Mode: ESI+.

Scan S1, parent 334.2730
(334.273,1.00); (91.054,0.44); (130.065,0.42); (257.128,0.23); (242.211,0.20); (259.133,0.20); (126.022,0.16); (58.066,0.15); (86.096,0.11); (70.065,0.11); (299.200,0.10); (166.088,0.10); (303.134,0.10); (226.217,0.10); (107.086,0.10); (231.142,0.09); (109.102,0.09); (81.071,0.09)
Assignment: Ion formula probably C21H36NO2+. (p = 0.84). Observed at 3.1 min.
Assigned peaks: 334.273 C21H36NO2+ precursor; 242.211 C14H28NO2+ (C7H8 lost); 226.217 C14H28NO+; 130.065 C9H8N+; 109.102 C8H13+; 107.086 C8H11+; 91.054 C7H7+; 86.096 C5H12N+; 81.071 C6H9+; 70.065 C4H8N+; 58.066 C3H8N+
Structure candidates for C21H32O2 [M+NH4]+, most likely first: pregnenolone, CC(=O)C1CCC2C3CC=C4CC(O)CCC4(C)C3CCC12C (0.11); 5beta-pregnan-3,20-dione, CC(=O)C1CCC2C3CCC4CC(=O)CCC4(C)C3CCC12C (0.06); none of these (0.83)

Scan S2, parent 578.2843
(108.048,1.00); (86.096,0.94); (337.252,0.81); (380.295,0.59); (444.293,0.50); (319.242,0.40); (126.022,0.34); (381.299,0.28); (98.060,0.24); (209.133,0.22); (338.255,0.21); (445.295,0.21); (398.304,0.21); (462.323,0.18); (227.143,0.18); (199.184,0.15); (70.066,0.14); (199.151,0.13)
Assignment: Ion formula probably C27H48NO8S2+. (p = 0.66). Observed at 3.4 min.
Assigned peaks: 380.295 C26H38NO+; 337.252 C24H33O+; 319.242 C24H31+; 227.143 C16H19O+; 209.133 C16H17+; 199.151 C12H23S+; 126.022 C2H8NO3S+; 108.048 C3H10NOS+; 98.060 C5H8NO+; 86.096 C5H12N+; 70.066 C4H8N+

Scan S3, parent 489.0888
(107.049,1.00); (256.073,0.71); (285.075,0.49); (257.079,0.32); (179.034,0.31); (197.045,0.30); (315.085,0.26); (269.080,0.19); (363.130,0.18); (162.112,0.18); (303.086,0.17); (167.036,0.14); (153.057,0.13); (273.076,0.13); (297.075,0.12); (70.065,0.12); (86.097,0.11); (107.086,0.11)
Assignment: Small ions: 107.086 C8H11+, 86.097 C5H12N+, 70.065 C4H8N+. Formula candidates: C20H17N4O11+ 0.11. Observed at 3.5 min.

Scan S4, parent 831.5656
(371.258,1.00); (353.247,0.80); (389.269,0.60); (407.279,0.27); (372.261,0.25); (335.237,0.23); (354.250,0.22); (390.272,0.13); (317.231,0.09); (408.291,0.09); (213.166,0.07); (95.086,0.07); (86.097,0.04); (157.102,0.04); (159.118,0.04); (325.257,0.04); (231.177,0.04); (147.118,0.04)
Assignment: Ion formula probably C48H79O11+. Another ion of the same compound would help confirm this. (p = 0.55). Observed at 3.7 min.
Assigned peaks: 407.279 C24H39O5+; 389.269 C24H37O4+; 371.258 C24H35O3+; 353.247 C24H33O2+; 335.237 C24H31O+; 317.231 C17H33O5+; 95.086 C7H11+

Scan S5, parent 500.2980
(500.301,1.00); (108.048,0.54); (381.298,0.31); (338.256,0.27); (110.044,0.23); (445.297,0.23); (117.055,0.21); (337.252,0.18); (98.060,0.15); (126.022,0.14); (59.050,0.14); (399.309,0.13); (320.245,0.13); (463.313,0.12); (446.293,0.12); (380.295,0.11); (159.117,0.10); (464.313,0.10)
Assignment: Small ions: 159.117 C12H15+, 117.055 C5H9O3+, 59.050 C3H7O+. Observed at 3.8 min.

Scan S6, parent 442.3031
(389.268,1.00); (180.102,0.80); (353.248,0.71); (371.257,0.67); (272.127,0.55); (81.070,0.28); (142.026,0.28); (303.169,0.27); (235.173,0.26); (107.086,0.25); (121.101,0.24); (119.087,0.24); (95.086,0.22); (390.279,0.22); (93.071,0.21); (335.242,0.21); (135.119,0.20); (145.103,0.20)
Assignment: Small ions: 121.101 C9H13+, 107.086 C8H11+, 95.086 C7H11+, 81.070 C6H9+. Observed at 3.9 min.

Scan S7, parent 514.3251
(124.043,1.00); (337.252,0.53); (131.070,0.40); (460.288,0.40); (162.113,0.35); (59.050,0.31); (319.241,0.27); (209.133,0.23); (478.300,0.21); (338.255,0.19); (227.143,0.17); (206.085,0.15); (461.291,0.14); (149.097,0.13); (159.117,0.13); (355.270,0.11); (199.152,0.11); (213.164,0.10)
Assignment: Small ions: 159.117 C12H15+, 149.097 C10H13O+, 131.070 C6H11O3+, 59.050 C3H7O+. Observed at 4.1 min.

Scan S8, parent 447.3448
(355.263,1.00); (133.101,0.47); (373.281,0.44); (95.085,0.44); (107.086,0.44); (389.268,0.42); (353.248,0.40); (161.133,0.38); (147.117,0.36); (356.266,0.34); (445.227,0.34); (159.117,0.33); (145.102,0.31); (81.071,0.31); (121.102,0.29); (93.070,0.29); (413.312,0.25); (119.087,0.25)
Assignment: Ion formula probably C28H47O4+. This scan alone may not settle the call. Much of the strong signal is not assigned to this ion. Observed at 4.3 min.

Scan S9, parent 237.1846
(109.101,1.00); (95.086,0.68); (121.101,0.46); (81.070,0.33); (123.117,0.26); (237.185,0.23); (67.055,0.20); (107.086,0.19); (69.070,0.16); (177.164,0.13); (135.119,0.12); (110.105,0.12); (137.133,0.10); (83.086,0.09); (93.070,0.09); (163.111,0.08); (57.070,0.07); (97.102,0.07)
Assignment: Likely formula C15H24O2 ([M+H]+, ion C15H25O2+). (p = 0.87). Observed at 4.5 min.
Assigned peaks: 237.185 C15H25O2+ precursor; 177.164 C13H21+ (C2H4O2 lost); 163.111 C11H15O+ (C4H10O lost); 137.133 C10H17+; 123.117 C9H15+; 121.101 C9H13+; 109.101 C8H13+; 107.086 C8H11+; 95.086 C7H11+; 93.070 C7H9+; 83.086 C6H11+; 81.070 C6H9+; 69.070 C5H9+; 67.055 C5H7+; 57.070 C4H9+

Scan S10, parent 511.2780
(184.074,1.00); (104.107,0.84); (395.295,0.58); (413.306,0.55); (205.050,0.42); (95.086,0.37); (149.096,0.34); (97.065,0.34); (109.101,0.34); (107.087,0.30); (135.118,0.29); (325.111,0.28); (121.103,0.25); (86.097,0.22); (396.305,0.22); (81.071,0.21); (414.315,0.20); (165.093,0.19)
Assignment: Small ions: 109.101 C8H13+, 104.107 C5H14NO+, 95.086 C7H11+, 86.097 C5H12N+, 81.071 C6H9+. Often a marker: 104.107 (choline); isomers are possible. Observed at 4.9 min.

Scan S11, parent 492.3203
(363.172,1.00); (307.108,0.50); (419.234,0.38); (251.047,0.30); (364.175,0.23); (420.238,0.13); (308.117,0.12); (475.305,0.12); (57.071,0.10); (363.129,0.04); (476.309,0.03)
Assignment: Tentatively bis(2,4-ditert-butylphenyl) hydrogen phosphate, CC(C)(C)c1ccc(OP(=O)(O)Oc2ccc(C(C)(C)C)cc2C(C)(C)C)c(C(C)(C)C)c1 or a related isomer (C28H43O4P, [M+NH4]+). Class: Organic phosphoric acids and derivatives. (p = 0.51). Observed at 6.8 min.
Assigned peaks: 419.234 C24H36O4P+ (C4H11N lost); 363.172 C20H28O4P+; 308.117 C16H21O4P+•; 307.108 C16H20O4P+; 251.047 C12H12O4P+; 57.071 C4H9+
Structure candidates for C28H43O4P [M+NH4]+, most likely first: bis(2,4-ditert-butylphenyl) hydrogen phosphate, CC(C)(C)c1ccc(OP(=O)(O)Oc2ccc(C(C)(C)C)cc2C(C)(C)C)c(C(C)(C)C)c1 (0.38); bis(2,6-ditert-butylphenyl) hydrogen phosphate, CC(C)(C)c1cccc(C(C)(C)C)c1OP(=O)(O)Oc1c(C(C)(C)C)cccc1C(C)(C)C (0.04); bis(3,5-ditert-butylphenyl) hydrogen phosphate, CC(C)(C)c1cc(OP(=O)(O)Oc2cc(C(C)(C)C)cc(C(C)(C)C)c2)cc(C(C)(C)C)c1 (0.03); none of these (0.55)

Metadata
Organism: Mus musculus
Acquired on: Q-Exactive
Preparation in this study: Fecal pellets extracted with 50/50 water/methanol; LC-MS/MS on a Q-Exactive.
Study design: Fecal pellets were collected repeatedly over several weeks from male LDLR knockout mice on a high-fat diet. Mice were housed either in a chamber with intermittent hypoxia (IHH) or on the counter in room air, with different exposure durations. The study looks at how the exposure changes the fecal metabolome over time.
Medium: high-fat diet
Setting: On counter
Cage: 12
Extract: 50/50 water/methanol
Genotype: LDLR knockout
Latitude and longitude as deposited: 32.84 N, 117.26 W
Treatment: room air control
Dose: 4 weeks
Material: feces
Time: collection 8
Study: Mouse Fecal Metabolites
